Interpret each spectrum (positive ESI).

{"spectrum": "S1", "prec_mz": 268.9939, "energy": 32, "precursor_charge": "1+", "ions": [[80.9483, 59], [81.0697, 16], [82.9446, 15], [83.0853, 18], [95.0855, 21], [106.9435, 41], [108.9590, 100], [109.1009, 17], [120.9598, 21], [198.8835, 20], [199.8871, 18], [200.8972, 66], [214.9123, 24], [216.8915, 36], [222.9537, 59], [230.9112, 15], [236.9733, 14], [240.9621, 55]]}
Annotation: Reads as inorganic or metal-containing ion. The spectrum may be mixed. tR 987 s.

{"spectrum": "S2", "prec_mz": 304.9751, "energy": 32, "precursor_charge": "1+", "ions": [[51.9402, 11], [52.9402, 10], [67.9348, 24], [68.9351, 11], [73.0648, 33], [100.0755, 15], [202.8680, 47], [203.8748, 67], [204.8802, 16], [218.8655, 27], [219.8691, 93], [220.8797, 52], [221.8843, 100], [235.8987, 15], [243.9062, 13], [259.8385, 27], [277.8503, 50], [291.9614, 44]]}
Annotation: Reads as inorganic or metal-containing ion. The spectrum may be mixed. tR 1042 s.

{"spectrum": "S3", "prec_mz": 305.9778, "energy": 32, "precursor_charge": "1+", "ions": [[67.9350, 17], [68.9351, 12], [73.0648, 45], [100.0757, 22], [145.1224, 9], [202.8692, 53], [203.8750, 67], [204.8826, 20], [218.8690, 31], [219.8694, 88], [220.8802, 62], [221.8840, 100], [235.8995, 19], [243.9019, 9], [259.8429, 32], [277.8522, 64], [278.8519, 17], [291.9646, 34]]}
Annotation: Reads as inorganic or metal-containing ion. The spectrum may be mixed. tR 1009 s.

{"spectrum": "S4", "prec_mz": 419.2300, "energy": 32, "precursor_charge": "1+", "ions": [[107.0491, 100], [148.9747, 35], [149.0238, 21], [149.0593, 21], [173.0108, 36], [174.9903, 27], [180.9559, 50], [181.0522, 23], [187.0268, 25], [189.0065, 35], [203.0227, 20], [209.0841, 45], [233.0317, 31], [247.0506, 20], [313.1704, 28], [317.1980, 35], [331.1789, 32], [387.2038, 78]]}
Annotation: Neutral losses: CH4O to 387.2038. By mass alone: 107.0491 C7H7O+. tR 973 s.

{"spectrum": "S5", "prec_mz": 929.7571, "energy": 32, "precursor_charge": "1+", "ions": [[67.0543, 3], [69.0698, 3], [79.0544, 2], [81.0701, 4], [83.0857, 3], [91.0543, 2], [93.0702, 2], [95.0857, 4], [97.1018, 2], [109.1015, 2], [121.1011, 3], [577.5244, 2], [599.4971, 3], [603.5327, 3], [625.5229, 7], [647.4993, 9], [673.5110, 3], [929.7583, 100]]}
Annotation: C59H102NaO6+; most likely C59H102O6 as [M+Na]+. No structure assigned. Class: Glycerolipids. tR 1031 s.
Peak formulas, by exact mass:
67.0543 C5H7+
69.0698 C5H9+
79.0544 C6H7+
81.0701 C6H9+
83.0857 C6H11+
91.0543 C7H7+
93.0702 C7H9+
95.0857 C7H11+
97.1018 C7H13+
109.1015 C8H13+
121.1011 C9H13+
603.5327 C37H72NaO4+
647.4993 C41H68NaO4+
929.7583 C59H102NaO6+ (precursor)

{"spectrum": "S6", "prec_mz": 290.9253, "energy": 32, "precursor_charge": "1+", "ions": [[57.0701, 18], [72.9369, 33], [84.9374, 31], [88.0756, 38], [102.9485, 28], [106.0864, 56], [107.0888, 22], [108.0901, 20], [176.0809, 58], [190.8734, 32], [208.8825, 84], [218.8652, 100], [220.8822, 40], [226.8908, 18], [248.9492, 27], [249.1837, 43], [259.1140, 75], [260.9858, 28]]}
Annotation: Reads as inorganic or metal-containing ion. The spectrum may be mixed. tR 1017 s.

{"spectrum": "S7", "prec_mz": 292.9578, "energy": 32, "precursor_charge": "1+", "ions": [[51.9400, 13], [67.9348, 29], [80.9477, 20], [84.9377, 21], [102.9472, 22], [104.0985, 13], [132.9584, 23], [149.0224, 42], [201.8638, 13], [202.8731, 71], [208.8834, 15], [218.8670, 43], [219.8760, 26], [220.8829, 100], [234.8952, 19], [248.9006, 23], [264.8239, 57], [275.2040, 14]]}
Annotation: Reads as inorganic or metal-containing ion. The spectrum may be mixed. tR 888 s.

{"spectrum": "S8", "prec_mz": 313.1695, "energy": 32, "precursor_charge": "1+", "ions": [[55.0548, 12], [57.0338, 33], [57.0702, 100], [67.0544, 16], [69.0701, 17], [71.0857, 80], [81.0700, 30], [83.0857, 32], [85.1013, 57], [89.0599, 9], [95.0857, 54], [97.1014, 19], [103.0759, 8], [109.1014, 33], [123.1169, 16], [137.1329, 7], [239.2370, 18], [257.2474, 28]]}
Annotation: By mass alone: 137.1329 C10H17+, 123.1169 C9H15+, 109.1014 C8H13+, 103.0759 C5H11O2+, 97.1014 C7H13+, 95.0857 C7H11+, 89.0599 C4H9O2+, 85.1013 C6H13+, 83.0857 C6H11+, 81.0700 C6H9+, 71.0857 C5H11+, 69.0701 C5H9+, 67.0544 C5H7+, 57.0702 C4H9+, 57.0338 C3H5O+, 55.0548 C4H7+. The spectrum may be mixed. tR 973 s.

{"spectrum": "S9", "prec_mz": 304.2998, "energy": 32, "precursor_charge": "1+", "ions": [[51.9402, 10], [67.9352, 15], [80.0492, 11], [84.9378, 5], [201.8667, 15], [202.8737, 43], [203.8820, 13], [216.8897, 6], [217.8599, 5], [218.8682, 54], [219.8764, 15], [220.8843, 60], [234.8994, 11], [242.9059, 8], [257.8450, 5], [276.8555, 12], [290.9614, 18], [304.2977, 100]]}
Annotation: By mass alone: 80.0492 C5H6N+. The spectrum may be mixed. tR 864 s.

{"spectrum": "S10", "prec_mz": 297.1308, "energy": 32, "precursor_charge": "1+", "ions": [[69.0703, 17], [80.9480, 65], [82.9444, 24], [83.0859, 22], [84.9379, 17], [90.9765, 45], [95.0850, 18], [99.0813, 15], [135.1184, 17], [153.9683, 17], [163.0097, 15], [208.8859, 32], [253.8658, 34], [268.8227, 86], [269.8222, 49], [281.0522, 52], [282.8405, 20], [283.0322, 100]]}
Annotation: By mass alone: 83.0859 C6H11+, 69.0703 C5H9+. The spectrum may be mixed. tR 1010 s.

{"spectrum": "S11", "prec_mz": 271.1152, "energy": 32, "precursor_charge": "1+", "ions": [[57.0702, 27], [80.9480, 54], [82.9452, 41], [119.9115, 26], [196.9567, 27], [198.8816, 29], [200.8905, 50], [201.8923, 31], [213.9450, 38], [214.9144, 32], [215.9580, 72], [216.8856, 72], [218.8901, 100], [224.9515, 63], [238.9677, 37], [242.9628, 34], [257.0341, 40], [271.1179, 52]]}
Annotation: By mass alone: 57.0702 C4H9+. The spectrum may be mixed. tR 982 s.

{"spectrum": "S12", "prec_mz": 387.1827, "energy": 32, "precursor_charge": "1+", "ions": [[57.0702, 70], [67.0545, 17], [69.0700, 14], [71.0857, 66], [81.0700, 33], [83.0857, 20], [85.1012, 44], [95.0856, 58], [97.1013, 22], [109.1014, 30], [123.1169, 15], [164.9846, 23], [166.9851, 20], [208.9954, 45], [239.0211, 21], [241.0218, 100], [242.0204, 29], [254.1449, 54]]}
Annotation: By mass alone: 123.1169 C9H15+, 109.1014 C8H13+, 97.1013 C7H13+, 95.0856 C7H11+, 85.1012 C6H13+, 83.0857 C6H11+, 81.0700 C6H9+, 71.0857 C5H11+, 69.0700 C5H9+, 67.0545 C5H7+, 57.0702 C4H9+. The spectrum may be mixed. tR 995 s.

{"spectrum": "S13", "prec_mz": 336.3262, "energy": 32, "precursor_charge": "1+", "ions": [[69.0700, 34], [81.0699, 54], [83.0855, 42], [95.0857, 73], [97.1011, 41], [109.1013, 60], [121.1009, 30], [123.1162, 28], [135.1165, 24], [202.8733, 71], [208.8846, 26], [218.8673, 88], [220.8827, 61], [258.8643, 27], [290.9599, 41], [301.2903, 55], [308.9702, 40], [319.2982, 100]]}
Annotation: Composition C22H42NO+; not identified further. The spectrum may be mixed. tR 945 s.
Peak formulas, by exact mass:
69.0700 C5H9+
81.0699 C6H9+
83.0855 C6H11+
95.0857 C7H11+
97.1011 C7H13+
109.1013 C8H13+
121.1009 C9H13+
123.1162 C9H15+
135.1165 C10H15+
301.2903 C22H37+ loss of H2O + NH3

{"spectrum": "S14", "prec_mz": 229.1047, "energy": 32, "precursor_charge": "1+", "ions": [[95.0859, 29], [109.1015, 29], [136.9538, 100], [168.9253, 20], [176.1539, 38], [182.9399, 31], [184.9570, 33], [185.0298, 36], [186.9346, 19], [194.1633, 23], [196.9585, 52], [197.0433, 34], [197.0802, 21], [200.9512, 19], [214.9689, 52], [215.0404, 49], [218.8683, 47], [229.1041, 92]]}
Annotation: No confident match or formula. The spectrum may be mixed. tR 987 s.

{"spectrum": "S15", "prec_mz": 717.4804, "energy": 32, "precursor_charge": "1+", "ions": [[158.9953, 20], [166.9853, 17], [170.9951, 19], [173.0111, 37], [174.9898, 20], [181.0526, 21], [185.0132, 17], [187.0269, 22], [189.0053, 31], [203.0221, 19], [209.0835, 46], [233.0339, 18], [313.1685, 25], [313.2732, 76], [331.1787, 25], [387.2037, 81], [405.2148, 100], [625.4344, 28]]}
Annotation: No annotation. tR 971 s.

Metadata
Species: Homo sapiens
Mass spectrometer: Thermo Q Exactive HF-X Orbitrap
This injection: birth outcome: Not-live birth; clinical group: normal semen quality; material: seminal plasma; seminal quality: NSQ; chromatography: Reversed phase; Acquity UPLC HSS T3 C18 (100 x 2.1mm, 1.8um)
Project: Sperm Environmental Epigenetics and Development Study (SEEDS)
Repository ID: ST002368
